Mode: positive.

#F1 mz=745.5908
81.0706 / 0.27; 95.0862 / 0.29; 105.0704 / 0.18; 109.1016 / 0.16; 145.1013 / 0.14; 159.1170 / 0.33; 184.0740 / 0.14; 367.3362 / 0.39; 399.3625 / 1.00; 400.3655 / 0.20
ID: Low-mass fragments fit 109.1016 C8H13+, 105.0704 C8H9+, 95.0862 C7H11+, 81.0706 C6H9+. Ranked ion formulas (unconfirmed): C41H81N2O9+, score 0.08. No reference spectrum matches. Eluted at 956 s.

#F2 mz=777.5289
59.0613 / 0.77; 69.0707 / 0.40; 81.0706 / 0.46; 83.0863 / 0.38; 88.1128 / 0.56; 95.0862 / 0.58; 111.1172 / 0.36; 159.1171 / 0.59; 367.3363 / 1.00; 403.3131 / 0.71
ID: Low-mass fragments fit 111.1172 C8H15+, 95.0862 C7H11+, 88.1128 C5H14N+, 83.0863 C6H11+, 81.0706 C6H9+, 69.0707 C5H9+, 59.0613 C2H7N2+. No formula scored well. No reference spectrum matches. Eluted at 962 s.

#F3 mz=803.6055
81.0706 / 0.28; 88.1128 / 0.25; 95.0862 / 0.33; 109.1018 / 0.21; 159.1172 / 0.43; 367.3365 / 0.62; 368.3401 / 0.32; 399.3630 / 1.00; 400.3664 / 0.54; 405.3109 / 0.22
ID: Low-mass fragments fit 159.1172 C12H15+, 109.1018 C8H13+, 95.0862 C7H11+, 88.1128 C5H14N+, 81.0706 C6H9+. No formula scored well. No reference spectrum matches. Eluted at 973 s.

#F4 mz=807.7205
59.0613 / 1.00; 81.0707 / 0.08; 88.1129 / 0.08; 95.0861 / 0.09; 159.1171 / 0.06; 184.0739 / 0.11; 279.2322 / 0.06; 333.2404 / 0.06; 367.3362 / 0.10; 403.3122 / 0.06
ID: Best ion formula, uncertain: C49H95N2O6+. Another ion of the same compound would help confirm this. Eluted at 949 s.
Peak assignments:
m/z 59.0613 C2H7N2+
m/z 81.0707 C6H9+
m/z 88.1129 C5H14N+
m/z 95.0861 C7H11+
m/z 159.1171 C12H15+
m/z 279.2322 C18H31O2+
m/z 333.2404 C16H33N2O5+
m/z 403.3122 C28H39N2+

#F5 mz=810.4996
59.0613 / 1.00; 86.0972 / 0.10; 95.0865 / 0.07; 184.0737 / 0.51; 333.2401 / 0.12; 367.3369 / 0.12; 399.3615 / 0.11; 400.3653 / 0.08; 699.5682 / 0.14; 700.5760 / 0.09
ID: Low-mass fragments fit 95.0865 C7H11+, 86.0972 C5H12N+, 59.0613 C2H7N2+. No formula scored well. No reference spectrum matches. Eluted at 955 s.

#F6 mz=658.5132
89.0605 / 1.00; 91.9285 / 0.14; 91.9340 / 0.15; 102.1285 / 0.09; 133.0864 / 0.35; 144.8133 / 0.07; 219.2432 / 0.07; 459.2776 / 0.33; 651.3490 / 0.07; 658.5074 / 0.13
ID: Low-mass fragments fit 102.1285 C6H16N+, 89.0605 C4H9O2+. No formula scored well. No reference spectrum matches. Eluted at 1065 s.

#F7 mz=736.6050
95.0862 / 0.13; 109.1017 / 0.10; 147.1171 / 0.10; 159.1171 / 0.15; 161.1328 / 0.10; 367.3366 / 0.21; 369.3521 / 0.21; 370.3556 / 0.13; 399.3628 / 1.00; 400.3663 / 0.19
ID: Low-mass fragments fit 147.1171 C11H15+, 109.1017 C8H13+, 95.0862 C7H11+. No formula scored well. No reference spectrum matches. Eluted at 950 s.

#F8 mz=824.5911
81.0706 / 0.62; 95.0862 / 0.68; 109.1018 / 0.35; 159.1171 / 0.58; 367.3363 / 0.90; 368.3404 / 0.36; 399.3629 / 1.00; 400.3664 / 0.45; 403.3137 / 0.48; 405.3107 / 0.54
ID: Low-mass fragments fit 109.1018 C8H13+, 95.0862 C7H11+, 81.0706 C6H9+. No formula scored well. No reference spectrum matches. Eluted at 947 s.

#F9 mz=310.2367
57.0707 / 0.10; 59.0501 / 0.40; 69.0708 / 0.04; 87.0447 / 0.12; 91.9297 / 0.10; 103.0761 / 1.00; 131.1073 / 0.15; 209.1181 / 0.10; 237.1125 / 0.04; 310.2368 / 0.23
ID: Ranked ion formulas (unconfirmed): C18H32NO3+, score 0.76. If right, neutral C18H31NO3, [M+H]+. Assuming C18H32NO3+: peaks explained: 209.1181 C12H17O3+, 131.1073 C7H15O2+, 103.0761 C5H11O2+, 87.0447 C4H7O2+, 59.0501 C3H7O+, 57.0707 C4H9+. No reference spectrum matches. Eluted at 1115 s.

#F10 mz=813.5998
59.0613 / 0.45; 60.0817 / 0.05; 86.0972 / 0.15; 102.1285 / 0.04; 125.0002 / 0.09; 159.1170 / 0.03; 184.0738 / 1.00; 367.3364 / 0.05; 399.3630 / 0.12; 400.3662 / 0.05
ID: Low-mass fragments fit 86.0972 C5H12N+, 59.0613 C2H7N2+. No formula scored well. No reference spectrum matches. Eluted at 941 s.

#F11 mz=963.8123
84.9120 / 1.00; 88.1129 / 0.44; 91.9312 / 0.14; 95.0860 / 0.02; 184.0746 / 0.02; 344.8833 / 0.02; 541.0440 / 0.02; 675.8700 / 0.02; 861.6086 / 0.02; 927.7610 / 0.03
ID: Composition C61H107N2O6+; not identified further. Another ion of the same compound would help confirm this. Much of the strong signal is not assigned to this ion. Eluted at 964 s.

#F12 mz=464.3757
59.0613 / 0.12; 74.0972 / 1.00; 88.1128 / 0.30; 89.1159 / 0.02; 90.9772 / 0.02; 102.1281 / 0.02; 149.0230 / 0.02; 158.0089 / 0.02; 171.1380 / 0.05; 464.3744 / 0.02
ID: Low-mass fragments fit 88.1128 C5H14N+, 74.0972 C4H12N+, 59.0613 C2H7N2+. No formula scored well. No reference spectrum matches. Eluted at 1075 s.

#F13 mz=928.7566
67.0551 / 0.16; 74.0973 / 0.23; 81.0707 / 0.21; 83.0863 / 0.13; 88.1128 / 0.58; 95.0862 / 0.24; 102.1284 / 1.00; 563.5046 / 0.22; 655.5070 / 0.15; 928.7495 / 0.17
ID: Low-mass fragments fit 102.1284 C6H16N+, 95.0862 C7H11+, 88.1128 C5H14N+, 83.0863 C6H11+, 81.0707 C6H9+, 74.0973 C4H12N+, 67.0551 C5H7+. No formula scored well. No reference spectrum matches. Eluted at 961 s.

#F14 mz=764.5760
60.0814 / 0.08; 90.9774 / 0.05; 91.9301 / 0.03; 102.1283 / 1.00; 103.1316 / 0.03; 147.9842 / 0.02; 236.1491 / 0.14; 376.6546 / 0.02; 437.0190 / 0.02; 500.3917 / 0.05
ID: Low-mass fragments fit 102.1283 C6H16N+, 60.0814 C3H10N+. No formula scored well. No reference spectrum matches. Eluted at 1055 s.

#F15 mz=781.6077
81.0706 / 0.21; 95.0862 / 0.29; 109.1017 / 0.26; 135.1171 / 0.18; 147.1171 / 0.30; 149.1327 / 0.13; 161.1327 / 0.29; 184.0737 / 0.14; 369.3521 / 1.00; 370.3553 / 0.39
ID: Low-mass fragments fit 147.1171 C11H15+, 135.1171 C10H15+, 109.1017 C8H13+, 95.0862 C7H11+, 81.0706 C6H9+. No formula scored well. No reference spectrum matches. Eluted at 951 s.

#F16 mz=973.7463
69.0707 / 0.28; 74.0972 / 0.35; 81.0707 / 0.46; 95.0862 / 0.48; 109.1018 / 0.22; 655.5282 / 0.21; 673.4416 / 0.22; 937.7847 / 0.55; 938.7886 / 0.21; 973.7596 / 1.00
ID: Low-mass fragments fit 109.1018 C8H13+, 95.0862 C7H11+, 81.0707 C6H9+, 74.0972 C4H12N+, 69.0707 C5H9+. No formula scored well. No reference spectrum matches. Eluted at 969 s.

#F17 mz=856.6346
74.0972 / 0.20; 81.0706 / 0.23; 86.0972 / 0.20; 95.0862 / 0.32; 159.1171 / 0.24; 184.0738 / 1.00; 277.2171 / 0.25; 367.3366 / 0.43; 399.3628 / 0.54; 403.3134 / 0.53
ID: Low-mass fragments fit 95.0862 C7H11+, 86.0972 C5H12N+, 81.0706 C6H9+, 74.0972 C4H12N+. No formula scored well. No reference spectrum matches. Eluted at 934 s.

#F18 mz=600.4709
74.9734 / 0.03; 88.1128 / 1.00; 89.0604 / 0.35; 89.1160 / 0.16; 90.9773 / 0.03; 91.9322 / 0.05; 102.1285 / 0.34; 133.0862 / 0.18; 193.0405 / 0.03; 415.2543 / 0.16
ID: Low-mass fragments fit 102.1285 C6H16N+, 89.0604 C4H9O2+, 88.1128 C5H14N+. No formula scored well. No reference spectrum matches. Eluted at 1077 s.

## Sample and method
Organism: Homo sapiens
Instrument: Q-Exactive
Study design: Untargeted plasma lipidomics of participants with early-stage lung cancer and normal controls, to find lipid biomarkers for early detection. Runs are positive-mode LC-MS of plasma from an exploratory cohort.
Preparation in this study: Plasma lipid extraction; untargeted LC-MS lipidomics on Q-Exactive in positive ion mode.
Material: plasma
Clinical group: normal control
Method: positive mode LC-MS, Q-Exactive
Project: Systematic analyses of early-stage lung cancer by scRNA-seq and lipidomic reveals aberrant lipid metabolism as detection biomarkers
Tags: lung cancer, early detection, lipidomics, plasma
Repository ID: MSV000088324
